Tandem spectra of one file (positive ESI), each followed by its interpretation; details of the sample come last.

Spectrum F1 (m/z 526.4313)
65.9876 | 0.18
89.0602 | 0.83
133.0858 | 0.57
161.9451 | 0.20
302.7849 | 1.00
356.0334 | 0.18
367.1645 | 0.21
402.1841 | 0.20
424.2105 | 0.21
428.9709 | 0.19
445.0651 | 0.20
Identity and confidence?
Formula: undetermined. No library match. Eluted at 14.9 min. Collision energy 30.

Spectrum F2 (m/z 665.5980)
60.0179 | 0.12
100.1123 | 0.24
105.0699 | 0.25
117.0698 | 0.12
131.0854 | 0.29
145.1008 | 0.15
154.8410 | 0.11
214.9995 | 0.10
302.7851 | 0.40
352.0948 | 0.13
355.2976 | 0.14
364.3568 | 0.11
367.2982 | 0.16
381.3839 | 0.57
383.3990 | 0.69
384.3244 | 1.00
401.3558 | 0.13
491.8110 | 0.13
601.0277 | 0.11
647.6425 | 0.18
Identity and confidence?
Formula: undetermined. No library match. Eluted at 15.0 min. Collision energy 30.

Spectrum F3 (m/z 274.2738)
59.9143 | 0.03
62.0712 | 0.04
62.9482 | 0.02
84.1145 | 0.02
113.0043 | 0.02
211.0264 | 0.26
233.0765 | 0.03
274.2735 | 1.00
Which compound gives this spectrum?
Tentative composition C16H36NO2+. Eluted at 15.0 min. Collision energy 30.

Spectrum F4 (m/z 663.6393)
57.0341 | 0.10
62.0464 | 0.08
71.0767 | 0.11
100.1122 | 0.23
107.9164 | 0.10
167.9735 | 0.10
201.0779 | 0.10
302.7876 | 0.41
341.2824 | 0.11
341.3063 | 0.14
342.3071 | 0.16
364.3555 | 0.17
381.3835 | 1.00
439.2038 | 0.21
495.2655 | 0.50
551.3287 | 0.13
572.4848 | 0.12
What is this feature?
Ion formula C42H83N2O3+; adduct and structure open. This ion alone may not settle the call. The spectrum may be mixed. Eluted at 15.4 min. Collision energy 30.

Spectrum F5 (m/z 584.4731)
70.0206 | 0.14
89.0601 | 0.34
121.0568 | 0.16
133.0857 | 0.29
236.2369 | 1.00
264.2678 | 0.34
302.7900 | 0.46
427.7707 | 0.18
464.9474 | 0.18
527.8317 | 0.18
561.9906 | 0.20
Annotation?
Formula: undetermined. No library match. Eluted at 15.5 min. Collision energy 30.

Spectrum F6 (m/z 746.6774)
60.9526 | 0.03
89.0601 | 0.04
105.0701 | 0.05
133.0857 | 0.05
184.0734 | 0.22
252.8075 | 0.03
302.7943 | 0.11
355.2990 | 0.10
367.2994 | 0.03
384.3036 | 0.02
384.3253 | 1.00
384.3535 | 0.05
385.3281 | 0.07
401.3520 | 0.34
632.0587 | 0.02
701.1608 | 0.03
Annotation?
Tentative formulas, best first: C44H93NO5P+ 0.47. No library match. Eluted at 15.6 min. Collision energy 30.

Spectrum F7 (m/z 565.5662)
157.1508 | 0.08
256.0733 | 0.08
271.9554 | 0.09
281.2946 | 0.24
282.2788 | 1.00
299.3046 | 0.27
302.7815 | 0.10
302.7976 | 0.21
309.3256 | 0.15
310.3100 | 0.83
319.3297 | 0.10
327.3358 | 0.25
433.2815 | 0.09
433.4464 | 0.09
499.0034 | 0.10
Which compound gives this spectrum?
Tentative composition C36H73N2O2+. The call may need more than this one scan. Eluted at 15.7 min. Collision energy 30.

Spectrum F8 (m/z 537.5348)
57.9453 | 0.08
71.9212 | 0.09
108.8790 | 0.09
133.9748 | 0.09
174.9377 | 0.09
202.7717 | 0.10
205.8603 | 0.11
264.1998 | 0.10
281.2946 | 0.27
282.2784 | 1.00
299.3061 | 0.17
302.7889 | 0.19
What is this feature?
Ion C34H69N2O2+, likely [M+H]+ of C34H68N2O2; structure open. Eluted at 15.7 min. Collision energy 30.

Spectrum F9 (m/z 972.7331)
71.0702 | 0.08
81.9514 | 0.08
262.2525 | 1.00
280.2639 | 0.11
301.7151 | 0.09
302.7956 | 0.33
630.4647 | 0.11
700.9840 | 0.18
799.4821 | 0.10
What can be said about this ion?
Tentative composition C54H102NO13+. Eluted at 15.7 min. Collision energy 30.

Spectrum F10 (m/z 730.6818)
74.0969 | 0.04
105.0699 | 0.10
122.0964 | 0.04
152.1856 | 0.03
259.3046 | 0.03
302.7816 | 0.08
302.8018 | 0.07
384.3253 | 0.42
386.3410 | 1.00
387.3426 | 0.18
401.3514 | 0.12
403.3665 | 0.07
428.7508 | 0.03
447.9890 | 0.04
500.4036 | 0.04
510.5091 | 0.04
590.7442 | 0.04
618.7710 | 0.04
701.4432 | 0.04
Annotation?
Tentative formulas, best first: C44H93NO4P+ 0.20. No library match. Eluted at 15.7 min. Collision energy 30.

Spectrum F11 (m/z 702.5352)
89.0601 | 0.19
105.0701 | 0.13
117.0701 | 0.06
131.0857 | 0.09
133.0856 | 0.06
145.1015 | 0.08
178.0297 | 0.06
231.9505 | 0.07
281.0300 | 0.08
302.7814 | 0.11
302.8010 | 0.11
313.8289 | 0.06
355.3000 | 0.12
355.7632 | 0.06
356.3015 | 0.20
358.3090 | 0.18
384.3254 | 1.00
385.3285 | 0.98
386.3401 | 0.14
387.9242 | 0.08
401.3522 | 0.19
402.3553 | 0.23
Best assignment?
Formula: undetermined. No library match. The spectrum may be mixed. Eluted at 15.7 min. Collision energy 30.

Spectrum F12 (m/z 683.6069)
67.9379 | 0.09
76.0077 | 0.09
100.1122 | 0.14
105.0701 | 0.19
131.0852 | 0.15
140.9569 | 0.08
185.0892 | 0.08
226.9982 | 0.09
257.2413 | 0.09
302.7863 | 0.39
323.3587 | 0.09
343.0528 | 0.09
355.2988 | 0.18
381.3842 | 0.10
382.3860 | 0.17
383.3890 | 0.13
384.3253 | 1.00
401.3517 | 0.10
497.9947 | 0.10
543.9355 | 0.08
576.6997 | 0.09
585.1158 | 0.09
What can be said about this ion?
Formula: undetermined. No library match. Eluted at 15.7 min. Collision energy 30.

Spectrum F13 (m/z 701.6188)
105.0701 | 0.05 <C8H9+>
117.0698 | 0.04 <C9H9+>
120.0807 | 0.02
122.0965 | 0.02
131.0856 | 0.06 <C10H11+>
145.1013 | 0.03
302.7822 | 0.05
302.8030 | 0.04
355.2991 | 0.12
367.2986 | 0.05
384.3252 | 1.00
386.3398 | 0.02
401.3521 | 0.20
Which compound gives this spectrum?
Tentative composition C44H81N2O4+. Estimated probability 0.67. Eluted at 16.2 min. Collision energy 30.
Chance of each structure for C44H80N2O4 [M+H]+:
- CCCCCCC(O)CCCCCCCCCCC(=O)NCc1cccc(CNC(=O)CCCCCCCCCCC(O)CCCCCC)c1 (0.49)
- none of these (0.51)

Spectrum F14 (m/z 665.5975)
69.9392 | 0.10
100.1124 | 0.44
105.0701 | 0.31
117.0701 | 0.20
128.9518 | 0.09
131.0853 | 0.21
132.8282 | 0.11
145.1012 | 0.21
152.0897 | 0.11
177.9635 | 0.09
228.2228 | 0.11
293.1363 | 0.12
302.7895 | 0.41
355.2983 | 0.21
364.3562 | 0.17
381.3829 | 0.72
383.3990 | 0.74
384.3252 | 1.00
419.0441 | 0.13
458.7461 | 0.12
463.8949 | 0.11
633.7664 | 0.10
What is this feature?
Formula: undetermined. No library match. Eluted at 16.2 min. Collision energy 30.

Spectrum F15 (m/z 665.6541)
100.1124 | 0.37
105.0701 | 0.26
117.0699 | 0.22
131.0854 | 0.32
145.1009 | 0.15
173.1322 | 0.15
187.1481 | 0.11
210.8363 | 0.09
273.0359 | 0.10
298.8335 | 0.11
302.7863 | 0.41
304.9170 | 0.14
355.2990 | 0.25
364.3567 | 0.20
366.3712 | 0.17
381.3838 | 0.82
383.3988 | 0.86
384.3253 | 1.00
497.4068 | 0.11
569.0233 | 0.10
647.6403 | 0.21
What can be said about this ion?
Tentative composition C42H85N2O3+. The spectrum may be mixed. Eluted at 16.3 min. Collision energy 30.

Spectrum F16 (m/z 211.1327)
105.0338 | 0.54 <C7H5O+>
111.0438 | 0.09 <C6H7O2+>
123.0803 | 0.40 <C8H11O+ (C4H8O2 lost)>
128.0191 | 0.28
139.0213 | 0.08
147.0500 | 0.16
149.0596 | 1.00 <C9H9O2+ (C3H10O lost)>
151.0751 | 0.24 <C9H11O2+ (C3H8O lost)>
151.1112 | 0.18 <C10H15O+ (C2H4O2 lost)>
153.0906 | 0.33 <C9H13O2+ (C3H6O lost)>
193.1591 | 0.08
211.1328 | 0.74 <C12H19O3+ (precursor)>
Which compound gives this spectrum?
Ion C12H19O3+, likely [M+H]+ of C12H18O3; structure open. Estimated probability 0.88. Eluted at 16.3 min. Collision energy 30.

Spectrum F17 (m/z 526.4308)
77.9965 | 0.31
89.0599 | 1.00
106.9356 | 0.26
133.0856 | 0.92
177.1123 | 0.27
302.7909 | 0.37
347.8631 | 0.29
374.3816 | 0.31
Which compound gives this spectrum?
Tentative composition C27H60NO8+. The call may need more than this one scan. Estimated probability 0.77. Eluted at 16.3 min. Collision energy 30.
Chance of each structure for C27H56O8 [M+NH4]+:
- CCCCCCCCCCCCCOCCOCCOCCOCCOCCOCCOCCO (0.13)
- CC(C)CCCCCCCCCCOCCOCCOCCOCCOCCOCCOCCO (0.10)
- none of these (0.77)

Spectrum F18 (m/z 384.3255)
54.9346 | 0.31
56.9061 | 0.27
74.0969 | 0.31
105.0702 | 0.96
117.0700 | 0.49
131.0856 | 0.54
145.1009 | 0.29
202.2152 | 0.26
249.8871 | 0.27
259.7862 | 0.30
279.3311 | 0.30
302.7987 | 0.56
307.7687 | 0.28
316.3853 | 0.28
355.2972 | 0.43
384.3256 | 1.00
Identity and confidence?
Ion formula C26H42NO+; adduct and structure open. Eluted at 16.4 min. Collision energy 30.

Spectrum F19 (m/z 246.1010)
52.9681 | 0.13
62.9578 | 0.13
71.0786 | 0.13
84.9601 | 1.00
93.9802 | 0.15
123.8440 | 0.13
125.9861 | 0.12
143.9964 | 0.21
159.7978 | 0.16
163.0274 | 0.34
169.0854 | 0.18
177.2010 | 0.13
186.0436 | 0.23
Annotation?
Probably not a sample metabolite as such: calcium adduct ion, CaC9H20NO4+. Estimated probability 0.51. The spectrum may be mixed. Eluted at 16.4 min. Collision energy 30.

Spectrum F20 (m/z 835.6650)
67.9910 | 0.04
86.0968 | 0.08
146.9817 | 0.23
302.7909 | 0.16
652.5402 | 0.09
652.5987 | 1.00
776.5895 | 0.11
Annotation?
Ion formula C47H93N2NaO6P+; adduct and structure open. Eluted at 16.4 min. Collision energy 30.

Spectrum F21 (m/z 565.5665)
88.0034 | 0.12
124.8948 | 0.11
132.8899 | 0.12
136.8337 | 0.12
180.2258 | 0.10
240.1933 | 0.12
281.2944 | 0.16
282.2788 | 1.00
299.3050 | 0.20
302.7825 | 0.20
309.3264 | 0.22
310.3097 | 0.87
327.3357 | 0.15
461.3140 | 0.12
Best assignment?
[M+H]+ of C36H72N2O2; a weak lead is N-[2-(hexadecanoylamino)ethyl]octadecanamide, CCCCCCCCCCCCCCCCCC(=O)NCCNC(=O)CCCCCCCCCCCCCCC or something close to it. Eluted at 16.4 min. Collision energy 30.

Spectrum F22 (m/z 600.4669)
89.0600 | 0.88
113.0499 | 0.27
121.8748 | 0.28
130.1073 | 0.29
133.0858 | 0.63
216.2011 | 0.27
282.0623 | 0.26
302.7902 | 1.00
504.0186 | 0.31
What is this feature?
Ion formula C30H66NO10+; adduct and structure open. Some main peaks are unassigned, so the spectrum may be mixed. Eluted at 16.4 min. Collision energy 30.

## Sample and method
Mass spectrometer: Thermo Q Exactive HF-X Orbitrap
Run type: pooled QC
Method: data-dependent MS2, positive mode
This injection: chromatography: Reversed phase; Thermo Accucore C30 (150 x 2.1mm,2.6um); material: Hep3B Cells
Title: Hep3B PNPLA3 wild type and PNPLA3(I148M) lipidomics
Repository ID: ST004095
